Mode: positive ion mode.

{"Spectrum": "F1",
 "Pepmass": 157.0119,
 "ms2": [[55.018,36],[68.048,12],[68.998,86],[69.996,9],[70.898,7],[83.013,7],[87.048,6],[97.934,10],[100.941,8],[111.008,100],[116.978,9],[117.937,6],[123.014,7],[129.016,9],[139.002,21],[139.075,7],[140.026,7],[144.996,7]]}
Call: Ion C6H5O5+, likely [M+H]+ of C6H4O5; structure open. A better scan would help confirm this. Eluted at 115 s.
Structure candidates for C6H8O7 [M+H-2H2O]+, most likely first: Citric acid, O=C(O)CC(O)(CC(=O)O)C(=O)O, p=0.12; none of these, p=0.88
Peak formulas, by exact mass: m/z 55.018 C3H3O+; m/z 68.998 C3HO2+ (loss of C3H4O3); m/z 83.013 C4H3O2+ (loss of C2H2O3); m/z 111.008 C5H3O3+ (loss of CH2O2)

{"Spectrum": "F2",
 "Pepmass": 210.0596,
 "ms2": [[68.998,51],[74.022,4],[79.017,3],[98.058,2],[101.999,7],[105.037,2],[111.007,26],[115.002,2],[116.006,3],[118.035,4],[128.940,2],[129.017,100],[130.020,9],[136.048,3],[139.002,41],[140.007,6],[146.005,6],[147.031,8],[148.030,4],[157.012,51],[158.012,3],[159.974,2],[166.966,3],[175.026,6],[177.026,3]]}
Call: [M+NH4]+ of C6H8O7, probably Citric acid, O=C(O)CC(O)(CC(=O)O)C(=O)O. Class: Carboxylic acids and derivatives. Eluted at 125 s.
Structure candidates for C6H8O7 [M+NH4]+, most likely first: Citric acid, O=C(O)CC(O)(CC(=O)O)C(=O)O, p=0.82; none of these, p=0.18
Peak formulas, by exact mass: m/z 68.998 C3HO2+; m/z 111.007 C5H3O3+ (loss of CH9NO4); m/z 129.017 C5H5O4+ (loss of CH7NO3); m/z 157.012 C6H5O5+ (loss of 2 H2O + NH3)

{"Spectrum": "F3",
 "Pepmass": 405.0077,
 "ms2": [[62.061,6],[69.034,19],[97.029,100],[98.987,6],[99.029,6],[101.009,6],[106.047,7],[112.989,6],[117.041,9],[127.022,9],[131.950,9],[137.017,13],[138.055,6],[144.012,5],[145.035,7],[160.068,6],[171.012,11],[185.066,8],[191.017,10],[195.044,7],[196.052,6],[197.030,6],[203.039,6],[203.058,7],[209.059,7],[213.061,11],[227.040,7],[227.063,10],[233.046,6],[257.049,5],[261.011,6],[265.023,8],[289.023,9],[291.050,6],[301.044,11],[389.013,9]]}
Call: [M+H]+ of C9H14N2O12P2, probably Uridine 5'-diphosphate, O=c1ccn(C2OC(COP(=O)(O)OP(=O)(O)O)C(O)C2O)c(=O)[nH]1. Class: Pyrimidine nucleotides. Eluted at 126 s.
Structure candidates for C9H14N2O12P2 [M+H]+, most likely first: Uridine 5'-diphosphate, O=c1ccn(C2OC(COP(=O)(O)OP(=O)(O)O)C(O)C2O)c(=O)[nH]1, p=0.78; O=c1[nH]cc(C2OC(COP(=O)(O)OP(=O)(O)O)C(O)C2O)c(=O)[nH]1, p=0.05; O=c1cc(P(=O)(O)O)n(C2OC(COP(=O)(O)O)C(O)C2O)c(=O)[nH]1, p=0.05; none of these, p=0.12
Peak formulas, by exact mass: m/z 69.034 C4H5O+; m/z 97.029 C5H5O2+; m/z 138.055 C7H8NO2+; m/z 191.017 C6H7O7+; m/z 197.030 C5H9O8+; m/z 203.058 C7H12N2O3P+; m/z 227.040 C6H11O9+; m/z 261.011 C4H10N2O9P+; m/z 289.023 C7H15O8P2+; m/z 301.044 C7H14N2O9P+

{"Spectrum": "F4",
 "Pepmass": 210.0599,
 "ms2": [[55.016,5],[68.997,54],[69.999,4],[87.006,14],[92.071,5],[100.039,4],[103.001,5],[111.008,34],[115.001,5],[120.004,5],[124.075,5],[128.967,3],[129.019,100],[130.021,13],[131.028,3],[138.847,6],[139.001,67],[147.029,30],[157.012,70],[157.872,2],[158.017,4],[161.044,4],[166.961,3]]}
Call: [M+NH4]+ of C6H8O7, probably Citric acid, O=C(O)CC(O)(CC(=O)O)C(=O)O. Class: Carboxylic acids and derivatives. Eluted at 126 s.
Structure candidates for C6H8O7 [M+NH4]+, most likely first: Citric acid, O=C(O)CC(O)(CC(=O)O)C(=O)O, p=0.82; none of these, p=0.18
Peak formulas, by exact mass: m/z 68.997 C3HO2+; m/z 111.008 C5H3O3+ (loss of CH9NO4); m/z 147.029 C5H7O5+ (loss of CH5NO2); m/z 157.012 C6H5O5+ (loss of 2 H2O + NH3)

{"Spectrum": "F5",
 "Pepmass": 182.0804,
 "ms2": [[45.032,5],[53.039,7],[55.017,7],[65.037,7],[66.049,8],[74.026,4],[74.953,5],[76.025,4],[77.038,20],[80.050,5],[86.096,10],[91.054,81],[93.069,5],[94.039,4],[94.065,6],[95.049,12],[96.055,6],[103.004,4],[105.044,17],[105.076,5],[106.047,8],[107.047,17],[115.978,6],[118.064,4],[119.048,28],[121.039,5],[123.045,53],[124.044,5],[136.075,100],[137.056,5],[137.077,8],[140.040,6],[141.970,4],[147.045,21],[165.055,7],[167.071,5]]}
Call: [M+H]+ of C9H11NO3, probably Tyrosine, NC(Cc1ccc(O)cc1)C(=O)O. Class: Carboxylic acids and derivatives. Eluted at 130 s.
Structure candidates for C9H11NO3 [M+H]+, most likely first: Tyrosine, NC(Cc1ccc(O)cc1)C(=O)O, p=0.88; none of these, p=0.12
Peak formulas, by exact mass: m/z 53.039 C4H5+; m/z 55.017 C3H3O+; m/z 65.037 C5H5+; m/z 77.038 C6H5+ phenyl; m/z 91.054 C7H7+ benzyl/tropylium; m/z 93.069 C7H9+ (loss of C2H3NO3); m/z 94.065 C6H8N+ (loss of C3H4O3); m/z 95.049 C6H7O+ from *c1ccc(O)cc1; m/z 118.064 C8H8N+ (loss of CH2O2 + H2O); m/z 119.048 C8H7O+ (loss of CH5NO2); m/z 136.075 C8H10NO+ tyrosine immonium; m/z 165.055 C9H9O3+ (loss of NH3)

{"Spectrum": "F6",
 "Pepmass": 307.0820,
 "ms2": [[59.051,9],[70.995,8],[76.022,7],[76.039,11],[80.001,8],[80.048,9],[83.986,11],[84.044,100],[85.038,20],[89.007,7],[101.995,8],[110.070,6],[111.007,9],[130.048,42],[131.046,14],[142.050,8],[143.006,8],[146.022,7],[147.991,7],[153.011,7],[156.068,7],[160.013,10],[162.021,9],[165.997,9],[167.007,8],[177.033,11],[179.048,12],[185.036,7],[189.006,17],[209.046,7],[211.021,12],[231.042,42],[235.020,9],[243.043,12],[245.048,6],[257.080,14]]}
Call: Low-mass fragments fit 142.050 C6H8NO3+, 111.007 C5H3O3+, 84.044 C4H6NO+, 76.039 C2H6NO2+. Often a marker: 84.044 (glutamate or glutamine fragment); isomers are possible. Formula: undetermined. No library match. Eluted at 130 s.

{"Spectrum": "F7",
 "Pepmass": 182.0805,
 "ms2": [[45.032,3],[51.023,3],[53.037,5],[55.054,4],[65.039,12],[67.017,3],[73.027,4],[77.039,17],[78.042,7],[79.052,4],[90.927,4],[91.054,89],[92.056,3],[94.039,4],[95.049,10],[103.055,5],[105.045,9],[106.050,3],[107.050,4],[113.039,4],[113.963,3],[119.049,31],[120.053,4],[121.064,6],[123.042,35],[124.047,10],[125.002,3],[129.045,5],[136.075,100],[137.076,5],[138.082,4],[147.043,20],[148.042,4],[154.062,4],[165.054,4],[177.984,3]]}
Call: [M+H]+ of C9H11NO3, probably Tyrosine, NC(Cc1ccc(O)cc1)C(=O)O. Class: Carboxylic acids and derivatives. Eluted at 130 s.
Structure candidates for C9H11NO3 [M+H]+, most likely first: Tyrosine, NC(Cc1ccc(O)cc1)C(=O)O, p=0.89; none of these, p=0.11
Peak formulas, by exact mass: m/z 55.054 C4H7+; m/z 65.039 C5H5+; m/z 73.027 C3H5O2+; m/z 77.039 C6H5+ phenyl; m/z 91.054 C7H7+ benzyl/tropylium; m/z 95.049 C6H7O+ from *c1ccc(O)cc1; m/z 119.049 C8H7O+ (loss of CH5NO2); m/z 121.064 C8H9O+ (loss of CH3NO2); m/z 136.075 C8H10NO+ tyrosine immonium; m/z 147.043 C9H7O2+ (loss of H2O + NH3); m/z 165.054 C9H9O3+ (loss of NH3)

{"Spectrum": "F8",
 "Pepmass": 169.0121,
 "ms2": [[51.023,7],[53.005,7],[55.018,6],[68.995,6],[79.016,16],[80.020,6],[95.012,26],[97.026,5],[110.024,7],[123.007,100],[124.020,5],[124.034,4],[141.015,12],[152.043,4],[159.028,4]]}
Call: Ion C7H5O5+, likely [M+H]+ of C7H4O5; structure open. A better scan would help confirm this. Eluted at 130 s.
Structure candidates for C7H4O5 [M+H]+, most likely first: 3-(2,5-dioxofuran-3-yl)prop-2-enoic acid, O=C(O)C=CC1=CC(=O)OC1=O, p=0.17; 6-formyl-4-oxopyran-2-carboxylic acid, O=Cc1cc(=O)cc(C(=O)O)o1, p=0.06; O=Cc1cc(C(=O)O)oc(=O)c1 (in silico), p=0.04; O=Cc1ccc(C(=O)O)oc1=O (in silico), p=0.03; none of these, p=0.70
Peak formulas, by exact mass: m/z 51.023 C4H3+; m/z 55.018 C3H3O+; m/z 95.012 C5H3O2+ (loss of C2H2O3)

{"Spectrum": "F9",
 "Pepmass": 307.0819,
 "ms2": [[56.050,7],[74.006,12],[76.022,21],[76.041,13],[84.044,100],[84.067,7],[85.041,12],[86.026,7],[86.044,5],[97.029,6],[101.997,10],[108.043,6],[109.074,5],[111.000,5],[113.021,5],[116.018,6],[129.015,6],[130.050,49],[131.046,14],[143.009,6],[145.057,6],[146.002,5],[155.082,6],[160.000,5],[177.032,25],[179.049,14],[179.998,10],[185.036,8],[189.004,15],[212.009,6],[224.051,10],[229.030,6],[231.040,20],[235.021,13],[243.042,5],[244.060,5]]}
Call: Low-mass fragments fit 130.050 C5H8NO3+, 97.029 C5H5O2+, 84.044 C4H6NO+, 56.050 C3H6N+. Often a marker: 84.044 (glutamate or glutamine fragment); isomers are possible. Formula: undetermined. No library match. Eluted at 131 s.

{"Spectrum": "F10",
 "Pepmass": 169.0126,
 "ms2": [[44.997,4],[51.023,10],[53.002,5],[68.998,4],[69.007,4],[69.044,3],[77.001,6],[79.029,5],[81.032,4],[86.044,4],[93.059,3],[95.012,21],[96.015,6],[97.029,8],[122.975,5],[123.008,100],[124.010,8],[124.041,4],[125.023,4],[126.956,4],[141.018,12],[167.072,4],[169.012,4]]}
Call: Ion C7H5O5+, likely [M+H]+ of C7H4O5; structure open. Eluted at 131 s.
Structure candidates for C7H4O5 [M+H]+, most likely first: 6-hydroxy-3,4-dioxocyclohexa-1,5-diene-1-carboxylic acid, O=C(O)C1=CC(=O)C(=O)C=C1O, p=0.09; O=C(O)c1ccc(O)c2ooc12, p=0.08; 6-formyl-4-oxopyran-2-carboxylic acid, O=Cc1cc(=O)cc(C(=O)O)o1, p=0.03; 3-(2,5-dioxofuran-3-yl)prop-2-enoic acid, O=C(O)C=CC1=CC(=O)OC1=O, p=0.03; none of these, p=0.77
Peak formulas, by exact mass: m/z 44.997 CHO2+; m/z 51.023 C4H3+; m/z 53.002 C3HO+; m/z 95.012 C5H3O2+ (loss of C2H2O3); m/z 141.018 C6H5O4+ (loss of CO); m/z 169.012 C7H5O5+ (precursor)

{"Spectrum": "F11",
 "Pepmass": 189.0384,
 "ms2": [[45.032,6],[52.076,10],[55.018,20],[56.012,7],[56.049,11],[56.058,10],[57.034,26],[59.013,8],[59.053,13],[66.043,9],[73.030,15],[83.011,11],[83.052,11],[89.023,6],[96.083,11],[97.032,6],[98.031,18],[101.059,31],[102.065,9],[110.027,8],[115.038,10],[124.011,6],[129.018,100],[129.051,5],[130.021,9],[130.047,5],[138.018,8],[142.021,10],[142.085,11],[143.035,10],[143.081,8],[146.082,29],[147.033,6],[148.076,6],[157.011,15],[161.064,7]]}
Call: Ion C7H9O6+, likely [M+H]+ of C7H8O6; structure open. Eluted at 132 s.
Structure candidates for C7H8O6 [M+H]+, most likely first: 2-methoxycarbonyl-4-oxooxolane-3-carboxylic acid, COC(=O)C1OCC(=O)C1C(=O)O, p=0.04; 2-(4-hydroxy-3-methoxy-5-oxo-2H-furan-2-yl)acetic acid, COC1=C(O)C(=O)OC1CC(=O)O, p=0.04; 6-methoxy-2,4,5-trioxohexanoic acid, COCC(=O)C(=O)CC(=O)C(=O)O, p=0.03; none of these, p=0.89
Peak formulas, by exact mass: m/z 45.032 C2H5O+; m/z 55.018 C3H3O+; m/z 57.034 C3H5O+; m/z 59.013 C2H3O2+; m/z 89.023 C3H5O3+; m/z 101.059 C5H9O2+ (loss of C2O4); m/z 115.038 C5H7O3+ (loss of C2H2O3); m/z 129.018 C5H5O4+ (loss of C2H4O2)

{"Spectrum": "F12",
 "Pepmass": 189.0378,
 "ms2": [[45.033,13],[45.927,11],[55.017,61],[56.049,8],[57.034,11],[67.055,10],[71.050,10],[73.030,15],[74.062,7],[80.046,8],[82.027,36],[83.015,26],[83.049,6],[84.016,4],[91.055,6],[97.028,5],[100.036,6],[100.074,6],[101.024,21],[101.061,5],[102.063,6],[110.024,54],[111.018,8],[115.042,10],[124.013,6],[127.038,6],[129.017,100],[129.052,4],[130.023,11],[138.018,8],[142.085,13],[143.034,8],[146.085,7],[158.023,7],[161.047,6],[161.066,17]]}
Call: Best ion formula, uncertain: C7H9O6+. Eluted at 133 s.
Peak formulas, by exact mass: m/z 45.033 C2H5O+; m/z 55.017 C3H3O+; m/z 57.034 C3H5O+; m/z 67.055 C5H7+; m/z 71.050 C4H7O+; m/z 83.049 C5H7O+; m/z 97.028 C5H5O2+ (loss of C2H4O4); m/z 101.024 C4H5O3+ (loss of C3H4O3); m/z 127.038 C6H7O3+ (loss of CH2O3); m/z 129.017 C5H5O4+ (loss of C2H4O2); m/z 143.034 C6H7O4+ (loss of CH2O2)

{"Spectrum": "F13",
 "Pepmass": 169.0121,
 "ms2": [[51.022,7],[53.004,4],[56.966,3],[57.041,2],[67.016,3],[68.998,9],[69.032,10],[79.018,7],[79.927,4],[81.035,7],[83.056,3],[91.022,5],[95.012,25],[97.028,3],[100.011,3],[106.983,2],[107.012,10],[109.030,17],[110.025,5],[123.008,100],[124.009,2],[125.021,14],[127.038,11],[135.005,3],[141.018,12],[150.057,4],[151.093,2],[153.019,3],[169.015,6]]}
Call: Ion C7H5O5+, likely [M+H]+ of C7H4O5; structure open. A better scan would help confirm this. Eluted at 136 s.
Structure candidates for C7H4O5 [M+H]+, most likely first: 3-(2,5-dioxofuran-3-yl)prop-2-enoic acid, O=C(O)C=CC1=CC(=O)OC1=O, p=0.17; 6-formyl-4-oxopyran-2-carboxylic acid, O=Cc1cc(=O)cc(C(=O)O)o1, p=0.06; O=Cc1cc(C(=O)O)oc(=O)c1 (in silico), p=0.04; O=Cc1ccc(C(=O)O)oc1=O (in silico), p=0.03; none of these, p=0.70
Peak formulas, by exact mass: m/z 51.022 C4H3+; m/z 69.032 C4H5O+ (loss of C3O4); m/z 79.018 C5H3O+ (loss of C2H2O4); m/z 95.012 C5H3O2+ (loss of C2H2O3); m/z 141.018 C6H5O4+ (loss of CO)

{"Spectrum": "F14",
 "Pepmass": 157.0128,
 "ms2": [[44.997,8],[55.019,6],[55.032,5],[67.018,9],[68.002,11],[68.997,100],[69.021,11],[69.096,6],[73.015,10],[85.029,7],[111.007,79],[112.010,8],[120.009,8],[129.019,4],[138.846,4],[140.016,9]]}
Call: Ion C6H5O5+, likely [M+H]+ of C6H4O5; structure open. A better scan would help confirm this. Eluted at 136 s.
Structure candidates for C6H4O5 [M+H]+, most likely first: 4-hydroxy-6-oxopyran-2-carboxylic acid, O=C(O)c1cc(O)cc(=O)o1, p=0.19; 2-hydroxy-6-oxopyran-4-carboxylic acid, O=C(O)c1cc(O)oc(=O)c1, p=0.08; none of these, p=0.73
Peak formulas, by exact mass: m/z 44.997 CHO2+; m/z 67.018 C4H3O+ (loss of C2H2O4); m/z 68.997 C3HO2+ (loss of C3H4O3); m/z 111.007 C5H3O3+ (loss of CH2O2); m/z 129.019 C5H5O4+ (loss of CO)

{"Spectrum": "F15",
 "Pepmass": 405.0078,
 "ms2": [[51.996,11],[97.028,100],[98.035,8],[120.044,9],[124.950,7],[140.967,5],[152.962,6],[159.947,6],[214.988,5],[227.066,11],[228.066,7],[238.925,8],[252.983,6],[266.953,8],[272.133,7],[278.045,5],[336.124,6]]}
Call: [M+H]+ of C9H14N2O12P2; probably Uridine 5'-diphosphate, O=c1ccn(C2OC(COP(=O)(O)OP(=O)(O)O)C(O)C2O)c(=O)[nH]1 or a near isomer. Eluted at 143 s.
Structure candidates for C9H14N2O12P2 [M+H]+, most likely first: Uridine 5'-diphosphate, O=c1ccn(C2OC(COP(=O)(O)OP(=O)(O)O)C(O)C2O)c(=O)[nH]1, p=0.39; O=c1ccn(C2OC(COP(=O)(O)O)C(OP(=O)(O)O)C2O)c(=O)[nH]1, p=0.05; none of these, p=0.56
Peak formulas, by exact mass: m/z 97.028 C5H5O2+; m/z 120.044 C7H6NO+; m/z 140.967 CHO8+; m/z 238.925 C3HN2O7P2+

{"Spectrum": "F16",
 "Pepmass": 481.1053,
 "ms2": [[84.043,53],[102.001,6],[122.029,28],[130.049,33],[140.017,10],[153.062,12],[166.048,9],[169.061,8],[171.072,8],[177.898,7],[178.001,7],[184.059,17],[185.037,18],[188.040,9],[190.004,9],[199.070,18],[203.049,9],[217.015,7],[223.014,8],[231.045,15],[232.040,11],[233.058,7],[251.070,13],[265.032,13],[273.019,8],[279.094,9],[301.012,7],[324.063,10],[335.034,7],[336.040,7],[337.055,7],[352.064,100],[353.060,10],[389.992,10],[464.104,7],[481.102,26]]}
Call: Neutral losses: C5H7NO3 to 352.064. Low-mass fragments fit 130.049 C5H8NO3+. Formula: undetermined. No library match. Eluted at 149 s.

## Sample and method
Organism or sample type: Nepenthes x ventrata
Instrument: Bruker Daltonics maXis series
Preparation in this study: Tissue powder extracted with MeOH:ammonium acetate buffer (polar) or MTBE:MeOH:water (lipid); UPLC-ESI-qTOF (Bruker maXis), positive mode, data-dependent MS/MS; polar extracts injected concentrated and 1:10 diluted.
Sample: method: concentrated injection, positive mode; extract: polar (methanol buffer); time: 72 h; material: pitcher tissue; treatment: fed Drosophila melanogaster
Project: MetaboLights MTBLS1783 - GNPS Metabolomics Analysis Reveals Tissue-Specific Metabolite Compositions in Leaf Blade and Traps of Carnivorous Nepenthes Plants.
